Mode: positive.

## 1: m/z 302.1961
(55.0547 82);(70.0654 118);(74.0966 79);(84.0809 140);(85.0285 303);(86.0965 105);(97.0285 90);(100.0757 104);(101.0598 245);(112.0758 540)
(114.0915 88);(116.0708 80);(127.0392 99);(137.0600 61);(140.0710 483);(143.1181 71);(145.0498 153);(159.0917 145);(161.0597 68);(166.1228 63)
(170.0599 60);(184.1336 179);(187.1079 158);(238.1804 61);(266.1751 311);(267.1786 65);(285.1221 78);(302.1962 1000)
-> Fragments: 266.1751 C15H24NO3+, 184.1336 C10H18NO2+, 140.0710 C7H10NO2+, 112.0758 C6H10NO+, 101.0598 C5H9O2+, 85.0285 C4H5O2+. Tentative composition C15H28NO5+. Retention 151 s.

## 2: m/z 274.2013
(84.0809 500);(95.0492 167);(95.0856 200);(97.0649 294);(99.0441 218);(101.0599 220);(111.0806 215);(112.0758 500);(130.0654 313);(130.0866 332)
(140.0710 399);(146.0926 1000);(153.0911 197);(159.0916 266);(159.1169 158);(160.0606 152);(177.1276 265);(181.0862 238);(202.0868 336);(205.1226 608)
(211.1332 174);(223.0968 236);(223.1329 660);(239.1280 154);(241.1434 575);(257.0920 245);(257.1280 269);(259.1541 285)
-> Tentative composition C14H28NO4+. A better scan would help confirm this. Retention 149 s.

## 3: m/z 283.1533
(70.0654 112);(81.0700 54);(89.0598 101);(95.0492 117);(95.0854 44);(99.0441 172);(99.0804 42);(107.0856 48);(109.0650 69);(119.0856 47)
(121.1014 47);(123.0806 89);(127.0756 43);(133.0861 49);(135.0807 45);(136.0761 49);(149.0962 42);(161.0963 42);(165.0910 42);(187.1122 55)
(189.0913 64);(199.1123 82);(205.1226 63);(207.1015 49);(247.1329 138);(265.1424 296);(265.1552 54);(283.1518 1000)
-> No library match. Formula: undetermined. Mass differences fit H2O to 265.1424, 2 H2O to 247.1329, C6H10O5 to 121.1014. Small ions: 136.0761 C8H10NO+, 123.0806 C8H11O+, 109.0650 C7H9O+, 99.0441 C5H7O2+, 95.0492 C6H7O+, 89.0598 C4H9O2+, 81.0700 C6H9+, 70.0654 C4H8N+. Possible markers: 136.0761 (tyrosine immonium), 89.0598 (polyethylene glycol unit), 70.0654 (proline immonium). Retention 150 s.

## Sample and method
Sample origin: Homo sapiens
Mass spectrometer: Q Exactive
Study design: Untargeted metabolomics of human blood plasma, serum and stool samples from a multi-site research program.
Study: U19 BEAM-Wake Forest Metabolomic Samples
Tags: Serum, Plasma, Fecal
